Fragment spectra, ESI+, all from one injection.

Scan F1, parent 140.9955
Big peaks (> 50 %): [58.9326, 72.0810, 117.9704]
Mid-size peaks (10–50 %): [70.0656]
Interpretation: Reads as inorganic or metal-containing ion. Retention time: 8.2 min. Energy setting: 50.

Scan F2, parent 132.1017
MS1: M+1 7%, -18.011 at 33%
Big peaks (> 50 %): [86.0963 [C5H12N+ loss of CH2O2]]
Mid-size peaks (10–50 %): [44.0497 [C2H6N+ loss of C4H8O2]]
Small peaks (≤ 10 %): [41.0626, 41.9871, 69.0334 [C4H5O+ loss of C2H9NO], 69.0699 [C5H9+ loss of CH5NO2], 82.9091]
Interpretation: [M+H]+ of C6H13NO2; probably Leucine, CC(C)CC(N)C(=O)O or a near isomer. Likely class: Carboxylic acids and derivatives. Retention time: 8.2 min. Energy setting: 50.
Ranked candidates for C6H13NO2 [M+H]+: Leucine, CC(C)CC(N)C(=O)O (0.81) | something else (0.19)

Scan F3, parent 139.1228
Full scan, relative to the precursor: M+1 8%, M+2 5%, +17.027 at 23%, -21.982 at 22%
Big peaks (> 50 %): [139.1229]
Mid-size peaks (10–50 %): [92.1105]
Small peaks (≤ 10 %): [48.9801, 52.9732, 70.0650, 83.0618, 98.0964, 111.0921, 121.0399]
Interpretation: Ion formula C8H15N2+; adduct and structure open. Retention time: 8.2 min. Energy setting: 50.

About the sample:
MS platform: Thermo Orbitrap Exploris 240
Sample metadata: run type: blank
Dataset: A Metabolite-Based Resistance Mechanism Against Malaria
